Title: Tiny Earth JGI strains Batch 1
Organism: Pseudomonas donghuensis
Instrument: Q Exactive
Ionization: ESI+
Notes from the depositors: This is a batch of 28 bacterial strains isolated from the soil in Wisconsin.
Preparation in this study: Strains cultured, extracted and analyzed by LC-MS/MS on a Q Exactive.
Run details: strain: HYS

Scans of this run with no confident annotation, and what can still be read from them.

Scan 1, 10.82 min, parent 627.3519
Very strong, over 50%: m/z 70.0660 [C4H8N+] 229.1552 [C11H21N2O3+] 383.2298 [C18H31N4O5+]
Strong, 15 to 50%: m/z 155.0819 [C7H11N2O2+] 217.1341 [C13H17N2O+] 286.1768 [C13H24N3O4+] 627.3514 [C32H47N6O7+ precursor]
Medium, 4 to 15%: m/z 127.0871 [C6H11N2O+] 245.1292 [C14H17N2O2+] 337.2241
Annotation: [M+H]+ of C32H46N6O7; a weak lead is Isoleucine, L-prolyl-phenylalanyl-prolylglycyl-prolyl-, CCC(C)C(NC(=O)C1CCCN1C(=O)CNC(=O)C1CCCN1C(=O)C(Cc1ccccc1)NC(=O)C1CCCN1)C(=O)O or something close to it. Likely class: Polypeptides.
Ranked candidates for C32H46N6O7 [M+H]+: Isoleucine, L-prolyl-phenylalanyl-prolylglycyl-prolyl-, CCC(C)C(NC(=O)C1CCCN1C(=O)CNC(=O)C1CCCN1C(=O)C(Cc1ccccc1)NC(=O)C1CCCN1)C(=O)O 0.41 | CC(C)CC(NC(=O)C1CCCN1C(=O)CNC(=O)C1CCCN1C(=O)C(Cc1ccccc1)NC(=O)C1CCCN1)C(=O)O (in silico) 0.03 | other 0.56

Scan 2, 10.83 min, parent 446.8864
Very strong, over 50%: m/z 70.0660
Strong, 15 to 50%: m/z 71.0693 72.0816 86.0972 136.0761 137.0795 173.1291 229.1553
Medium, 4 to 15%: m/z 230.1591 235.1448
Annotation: Low-mass fragments fit 173.1291 C8H17N2O2+, 136.0761 C8H10NO+, 86.0972 C5H12N+. Possible markers: 136.0761 (tyrosine immonium), 86.0972 (leucine or isoleucine immonium).

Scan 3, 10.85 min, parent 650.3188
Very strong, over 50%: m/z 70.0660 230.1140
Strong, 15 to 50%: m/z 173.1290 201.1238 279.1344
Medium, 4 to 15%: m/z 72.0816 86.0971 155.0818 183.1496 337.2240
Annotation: Low-mass fragments fit 173.1290 C8H17N2O2+, 155.0818 C7H11N2O2+, 86.0971 C5H12N+.

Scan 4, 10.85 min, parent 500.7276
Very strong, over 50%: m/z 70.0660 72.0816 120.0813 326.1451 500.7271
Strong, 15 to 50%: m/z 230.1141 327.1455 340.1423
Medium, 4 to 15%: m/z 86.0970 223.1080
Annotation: Low-mass fragments fit 120.0813 C8H10N+, 86.0970 C5H12N+. Possible markers: 120.0813 (phenylalanine immonium).

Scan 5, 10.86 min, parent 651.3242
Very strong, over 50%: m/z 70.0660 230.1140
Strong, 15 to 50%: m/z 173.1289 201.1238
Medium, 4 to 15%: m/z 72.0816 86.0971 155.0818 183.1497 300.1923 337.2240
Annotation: Low-mass fragments fit 173.1289 C8H17N2O2+, 155.0818 C7H11N2O2+, 86.0971 C5H12N+.

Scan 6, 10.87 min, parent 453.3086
Very strong, over 50%: m/z 70.0660 [C4H8N+] 215.1395 [C10H19N2O3+]
Strong, 15 to 50%: m/z 72.0816 [C4H10N+] 120.0813 [C8H10N+] 154.1594 [C10H20N+] 166.0865 [C9H12NO2+] 195.1497 [C11H19N2O+] 211.1810 [C12H23N2O+] 239.1760 [C13H23N2O2+] 340.2241 [C17H30N3O4+]
Annotation: C23H41N4O5+; most likely C23H40N4O5 as [M+H]+. No structure assigned. This scan alone may not settle the call.

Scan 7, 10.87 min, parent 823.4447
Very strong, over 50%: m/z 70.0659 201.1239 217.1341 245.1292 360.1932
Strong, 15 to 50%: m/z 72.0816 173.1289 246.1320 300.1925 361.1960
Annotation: C42H60N7O10+; most likely C42H59N7O10 as [M+H]+. No structure assigned. What was isolated is the M+1 isotope of that ion.

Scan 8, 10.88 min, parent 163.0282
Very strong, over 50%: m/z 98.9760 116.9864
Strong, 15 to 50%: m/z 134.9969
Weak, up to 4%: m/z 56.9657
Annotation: Likely inorganic or metal-containing ion.

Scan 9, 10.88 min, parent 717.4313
Very strong, over 50%: m/z 70.0660 [C4H8N+] 166.0616 [C7H8N3O2+] 229.1552 [C11H21N2O3+] 279.1458 [C13H19N4O3+]
Strong, 15 to 50%: m/z 110.0719 [C5H8N3+] 183.1496 [C10H19N2O+] 376.1986 439.2929 [C22H39N4O5+] 489.2832 [C24H37N6O5+]
Medium, 4 to 15%: m/z 251.1511 [C12H19N4O2+]
Annotation: C35H57N8O8+; most likely C35H56N8O8 as [M+H]+. No structure assigned.

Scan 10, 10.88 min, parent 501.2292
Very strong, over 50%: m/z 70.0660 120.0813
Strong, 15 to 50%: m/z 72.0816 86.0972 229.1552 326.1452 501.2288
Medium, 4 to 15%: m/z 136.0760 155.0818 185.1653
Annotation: Low-mass fragments fit 155.0818 C7H11N2O2+, 136.0760 C8H10NO+, 120.0813 C8H10N+, 86.0972 C5H12N+. Possible markers: 120.0813 (phenylalanine immonium), 86.0972 (leucine or isoleucine immonium).

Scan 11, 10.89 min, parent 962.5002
Very strong, over 50%: m/z 70.0659 [C4H8N+] 227.1031 [C10H15N2O4+] 326.1716 [C15H24N3O5+]
Strong, 15 to 50%: m/z 199.1082 [C9H15N2O3+] 217.1340 [C13H17N2O+] 245.1290 [C14H17N2O2+] 548.2726 740.3988 [C37H54N7O9+] 792.3934
Medium, 4 to 15%: m/z 120.0813 [C8H10N+]
Annotation: C48H68N9O12+; most likely C48H67N9O12 as [M+H]+. No structure assigned.
Ranked candidates for C48H67N9O12 [M+H]+: CC(NC(=O)C(N)C(C)C)C(=O)N1CCCC1C(=O)NC(Cc1ccccc1)C(=O)N1CCCC1C(=O)NC(CCC(=O)O)C(=O)NC(C(=O)NC(Cc1ccccc1)C(=O)NCC(=O)O)C(C)C (in silico) 0.10 | other 0.90

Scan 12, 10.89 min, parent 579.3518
Very strong, over 50%: m/z 70.0660 [C4H8N+]
Strong, 15 to 50%: m/z 222.1607 [C12H20N3O+] 250.1556 [C13H20N3O2+]
Medium, 4 to 15%: m/z 72.0816 [C4H10N+] 86.0972 [C5H12N+] 125.1078 [C7H13N2+] 195.1499 [C11H19N2O+] 326.2079 [C16H28N3O4+] 347.2085 439.2563 [C21H35N4O6+]
Annotation: C28H47N6O7+; most likely C28H46N6O7 as [M+H]+. No structure assigned. Likely class: Polypeptides. This scan alone may not settle the call.

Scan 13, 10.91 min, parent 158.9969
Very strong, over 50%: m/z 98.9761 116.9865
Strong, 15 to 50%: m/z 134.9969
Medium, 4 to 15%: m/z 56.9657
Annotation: Likely inorganic or metal-containing ion.

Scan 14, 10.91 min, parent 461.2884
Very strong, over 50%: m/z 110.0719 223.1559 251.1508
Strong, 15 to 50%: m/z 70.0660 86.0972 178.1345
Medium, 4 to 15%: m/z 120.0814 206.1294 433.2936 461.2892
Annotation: Low-mass fragments fit 120.0814 C8H10N+, 110.0719 C5H8N3+, 86.0972 C5H12N+. Possible markers: 110.0719 (histidine immonium), 86.0972 (leucine or isoleucine immonium). Ranked ion formulas (unconfirmed): C23H37N6O4+ 0.10.

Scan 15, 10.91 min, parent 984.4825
Very strong, over 50%: m/z 984.4813 [C48H67N9NaO12+ precursor]
Strong, 15 to 50%: m/z 70.0660 [C4H8N+] 635.3177
Medium, 4 to 15%: m/z 155.0819 [C7H11N2O2+] 183.1497 [C10H19N2O+] 337.2238 360.1924 365.2194 409.2218 734.3877
Annotation: Tentative composition C48H67N9NaO12+.

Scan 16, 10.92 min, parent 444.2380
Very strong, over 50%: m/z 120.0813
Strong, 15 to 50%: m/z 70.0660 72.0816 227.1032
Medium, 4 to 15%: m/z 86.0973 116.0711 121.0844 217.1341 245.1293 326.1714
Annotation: Low-mass fragments fit 120.0813 C8H10N+, 116.0711 C5H10NO2+. Possible markers: 120.0813 (phenylalanine immonium).

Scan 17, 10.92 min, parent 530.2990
Very strong, over 50%: m/z 70.0660 [C4H8N+] 229.1552 [C11H21N2O3+]
Strong, 15 to 50%: m/z 127.0871 [C6H11N2O+] 155.0819 [C7H11N2O2+]
Medium, 4 to 15%: m/z 72.0816 [C4H10N+] 86.0972 [C5H12N+] 120.0814 [C8H10N+] 143.0641 240.1170 268.1119
Annotation: [M+H]+ of C27H39N5O6; a weak lead is CCC(C)C(NC(=O)C1CCCN1C(=O)CNC(=O)C1CCCN1C(=O)C(N)Cc1ccccc1)C(=O)O or something close to it.
Ranked candidates for C27H39N5O6 [M+H]+: CCC(C)C(NC(=O)C1CCCN1C(=O)CNC(=O)C1CCCN1C(=O)C(N)Cc1ccccc1)C(=O)O 0.23 | CC(C)CC(NC(=O)C1CCCN1C(=O)CNC(=O)C1CCCN1C(=O)C(N)Cc1ccccc1)C(=O)O (in silico) 0.04 | other 0.73

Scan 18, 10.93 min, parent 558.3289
Very strong, over 50%: m/z 70.0660 [C4H8N+] 360.1926 [C19H26N3O4+]
Strong, 15 to 50%: m/z 229.1553 [C11H21N2O3+] 263.1397 [C14H19N2O3+]
Medium, 4 to 15%: m/z 72.0816 [C4H10N+] 86.0972 [C5H12N+] 120.0814 [C8H10N+] 126.0554 [C6H8NO2+] 183.0770 [C8H11N2O3+] 183.1497 [C10H19N2O+]
Annotation: [M+H]+ of C29H43N5O6; a weak lead is CC(C)C(N)C(=O)NC(C(=O)N1CCCC1C(=O)N1CCCC1C(=O)NC(Cc1ccccc1)C(=O)O)C(C)C or something close to it. Likely class: Polypeptides.
Ranked candidates for C29H43N5O6 [M+H]+: CC(C)C(N)C(=O)NC(C(=O)N1CCCC1C(=O)N1CCCC1C(=O)NC(Cc1ccccc1)C(=O)O)C(C)C 0.44 | other 0.56

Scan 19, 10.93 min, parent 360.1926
Very strong, over 50%: m/z 70.0660 [C4H8N+] 263.1399 [C14H19N2O3+ loss of C5H7NO]
Strong, 15 to 50%: m/z 360.1930 [C19H26N3O4+ precursor]
Medium, 4 to 15%: m/z 86.0972 [C5H12N+] 91.0549 [C7H7+] 104.0535 116.0711 [C5H10NO2+] 120.0813 [C8H10N+] 229.1553 [C11H21N2O3+] 268.3001
Annotation: [M+H]+ of C19H25N3O4; a weak lead is Pro-Pro-Phe, O=C(O)C(Cc1ccccc1)NC(=O)C1CCCN1C(=O)C1CCCN1 or something close to it. Likely class: Polypeptides.
Ranked candidates for C19H25N3O4 [M+H]+: Pro-Pro-Phe, O=C(O)C(Cc1ccccc1)NC(=O)C1CCCN1C(=O)C1CCCN1 0.41 | other 0.59

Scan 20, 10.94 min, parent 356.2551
Very strong, over 50%: m/z 154.1594 [C10H20N+] 243.1709 [C12H23N2O3+]
Strong, 15 to 50%: m/z 86.0972 [C5H12N+] 98.0971 [C6H12N+] 197.1653 [C11H21N2O+] 211.1810 [C12H23N2O+] 239.1759 [C13H23N2O2+] 356.2554 [C18H34N3O4+ precursor]
Medium, 4 to 15%: m/z 70.0660 [C4H8N+] 91.0581
Annotation: C18H34N3O4+; most likely C18H33N3O4 as [M+H]+. No structure assigned.

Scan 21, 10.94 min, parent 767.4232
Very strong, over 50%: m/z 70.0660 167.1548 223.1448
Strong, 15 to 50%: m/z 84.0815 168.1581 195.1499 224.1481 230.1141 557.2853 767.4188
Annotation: Low-mass fragments fit 167.1548 C10H19N2+, 84.0815 C5H10N+. Possible markers: 84.0815 (lysine or pipecolate immonium).

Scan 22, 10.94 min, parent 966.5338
Very strong, over 50%: m/z 360.1926 [C19H26N3O4+]
Strong, 15 to 50%: m/z 70.0660 [C4H8N+] 169.1341 [C9H17N2O+] 263.1397 [C14H19N2O3+]
Medium, 4 to 15%: m/z 126.0554 [C6H8NO2+] 292.1296 [C14H18N3O4+] 310.1411 [C14H20N3O5+] 381.2142 409.2089 508.2780
Annotation: C48H72N9O12+; most likely C48H71N9O12 as [M+H]+. No structure assigned.

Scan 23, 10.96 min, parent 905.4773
Very strong, over 50%: m/z 70.0660 [C4H8N+] 227.1032 [C10H15N2O4+] 491.2514
Strong, 15 to 50%: m/z 120.0814 [C8H10N+] 199.1084 [C9H15N2O3+] 217.1342 [C13H17N2O+] 245.1290 [C14H17N2O2+] 326.1721 [C15H24N3O5+] 735.3724 [C38H51N6O9+]
Medium, 4 to 15%: m/z 72.0816 [C4H10N+]
Annotation: [M+H]+ of C46H64N8O11; a weak lead is CC(NC(=O)C(N)C(C)C)C(=O)N1CCCC1C(=O)NC(Cc1ccccc1)C(=O)N1CCCC1C(=O)NC(CCC(=O)O)C(=O)NC(C(=O)NC(Cc1ccccc1)C(=O)O)C(C)C or something close to it. Likely class: Carboxylic acids and derivatives.
Ranked candidates for C46H64N8O11 [M+H]+: CC(NC(=O)C(N)C(C)C)C(=O)N1CCCC1C(=O)NC(Cc1ccccc1)C(=O)N1CCCC1C(=O)NC(CCC(=O)O)C(=O)NC(C(=O)NC(Cc1ccccc1)C(=O)O)C(C)C 0.33 | CC(NC(=O)C(NC(=O)C(N)Cc1ccccc1)C(C)C)C(=O)N1CCCC1C(=O)NC(Cc1ccccc1)C(=O)N1CCCC1C(=O)NC(CCC(=O)O)C(=O)NC(C(=O)O)C(C)C 0.04 | other 0.63

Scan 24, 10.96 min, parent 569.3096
Very strong, over 50%: m/z 70.0660 [C4H8N+] 229.1553 [C11H21N2O3+]
Strong, 15 to 50%: m/z 166.0979 [C8H12N3O+] 194.0929 [C9H12N3O2+]
Medium, 4 to 15%: m/z 72.0816 [C4H10N+] 86.0971 [C5H12N+] 116.0713 [C5H10NO2+] 132.0813 [C9H10N+] 183.1499 [C10H19N2O+] 313.1672 [C17H21N4O2+]
Annotation: Tentative composition C29H41N6O6+.

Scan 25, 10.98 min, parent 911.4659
Very strong, over 50%: m/z 911.4648 [C46H64N8NaO10+ precursor]
Strong, 15 to 50%: m/z 798.3804 [C40H53N7NaO9+]
Medium, 4 to 15%: m/z 70.0659 [C4H8N+] 292.1279 [C12H19N3NaO4+] 405.2115 501.2469 536.2493 701.3288
Weak, up to 4%: m/z 649.3320 655.3237
Annotation: [M+Na]+ of C46H64N8O10; a weak lead is CCC(C)C(NC(=O)C1CCCN1C(=O)CNC(=O)C1CCCN1C(=O)C(Cc1ccccc1)NC(=O)C1CCCN1C(=O)C(Cc1ccc(O)cc1)NC(=O)C(N)C(C)C)C(=O)O or something close to it. Likely class: Carboxylic acids and derivatives.
Ranked candidates for C46H64N8O10 [M+Na]+: CCC(C)C(NC(=O)C1CCCN1C(=O)CNC(=O)C1CCCN1C(=O)C(Cc1ccccc1)NC(=O)C1CCCN1C(=O)C(Cc1ccc(O)cc1)NC(=O)C(N)C(C)C)C(=O)O 0.33 | other 0.67

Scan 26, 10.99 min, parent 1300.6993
Very strong, over 50%: m/z 337.2241 594.3259 1300.6967 [C64H94N13O16+ precursor]
Strong, 15 to 50%: m/z 155.0818 [C7H11N2O2+] 183.1498 [C10H19N2O+] 201.1241 [C9H17N2O3+] 230.1142 [C9H16N3O4+] 365.2190 838.4465 1071.5920
Annotation: Tentative composition C64H94N13O16+.

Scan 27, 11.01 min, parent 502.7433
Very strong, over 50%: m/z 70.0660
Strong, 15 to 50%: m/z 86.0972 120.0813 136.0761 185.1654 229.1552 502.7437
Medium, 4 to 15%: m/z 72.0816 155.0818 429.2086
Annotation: Low-mass fragments fit 155.0818 C7H11N2O2+, 136.0761 C8H10NO+, 120.0813 C8H10N+, 86.0972 C5H12N+. Possible markers: 136.0761 (tyrosine immonium), 120.0813 (phenylalanine immonium), 86.0972 (leucine or isoleucine immonium).

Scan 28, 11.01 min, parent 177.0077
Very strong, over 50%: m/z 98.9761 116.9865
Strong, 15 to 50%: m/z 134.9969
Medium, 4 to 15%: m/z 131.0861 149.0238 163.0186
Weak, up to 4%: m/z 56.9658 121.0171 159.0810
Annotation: Reads as calcium adduct ion (CaC4H9O5+).

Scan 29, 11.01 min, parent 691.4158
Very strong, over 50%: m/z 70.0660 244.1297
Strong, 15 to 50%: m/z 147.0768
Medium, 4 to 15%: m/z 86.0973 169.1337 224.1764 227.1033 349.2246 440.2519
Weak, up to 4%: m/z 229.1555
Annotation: Low-mass fragments fit 169.1337 C9H17N2O+, 147.0768 C5H11N2O3+.

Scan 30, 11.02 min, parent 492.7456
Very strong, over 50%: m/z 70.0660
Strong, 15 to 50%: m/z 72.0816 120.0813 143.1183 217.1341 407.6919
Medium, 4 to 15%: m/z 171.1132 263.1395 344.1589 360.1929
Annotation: Low-mass fragments fit 171.1132 C8H15N2O2+, 143.1183 C7H15N2O+, 120.0813 C8H10N+. Possible markers: 120.0813 (phenylalanine immonium).

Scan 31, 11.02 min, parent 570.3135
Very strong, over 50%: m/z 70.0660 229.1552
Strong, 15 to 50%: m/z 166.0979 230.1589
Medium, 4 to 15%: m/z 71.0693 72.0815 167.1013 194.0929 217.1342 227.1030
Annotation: Tentative composition C29H41N6O6+. What was isolated is the M+1 isotope of that ion.

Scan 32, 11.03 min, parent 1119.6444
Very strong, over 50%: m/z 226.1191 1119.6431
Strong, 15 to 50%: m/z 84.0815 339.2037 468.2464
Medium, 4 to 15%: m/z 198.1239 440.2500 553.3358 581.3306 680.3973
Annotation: Low-mass fragments fit 84.0815 C5H10N+. Possible markers: 84.0815 (lysine or pipecolate immonium).

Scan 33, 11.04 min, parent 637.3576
Very strong, over 50%: m/z 70.0660 [C4H8N+] 427.2561 [C20H35N4O6+]
Strong, 15 to 50%: m/z 86.0971 [C5H12N+] 183.1498 [C10H19N2O+] 211.1446 [C11H19N2O2+]
Medium, 4 to 15%: m/z 126.0554 [C6H8NO2+] 195.1135 [C10H15N2O2+] 229.1549 [C11H21N2O3+] 308.1975 [C16H26N3O3+] 330.2032 [C15H28N3O5+]
Annotation: C30H49N6O9+; most likely C30H48N6O9 as [M+H]+. No structure assigned. Likely class: Polypeptides. This scan alone may not settle the call.
Ranked candidates for C30H48N6O9 [M+H]+: CCC(C)C(NC(=O)C1CCCN1C(=O)C1CCCN1C(=O)C(NC(=O)C1CCC(=O)N1)C(C)C)C(=O)NC(C(=O)O)C(C)O (in silico) 0.06 | CC(C)CC(NC(=O)C1CCCN1C(=O)C1CCCN1C(=O)C(NC(=O)C1CCC(=O)N1)C(C)C)C(=O)NC(C(=O)O)C(C)O (in silico) 0.05 | other 0.89

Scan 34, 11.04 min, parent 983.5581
Very strong, over 50%: m/z 360.1925 [C19H26N3O4+]
Strong, 15 to 50%: m/z 70.0660 [C4H8N+] 169.1340 [C9H17N2O+] 197.1289 [C10H17N2O2+] 263.1397 [C14H19N2O3+] 296.1974 [C15H26N3O3+] 606.3627 624.3725
Medium, 4 to 15%: m/z 409.2085 508.2776
Annotation: C48H75N10O12+; most likely C48H74N10O12 as [M+H]+. No structure assigned. Likely class: Polypeptides.
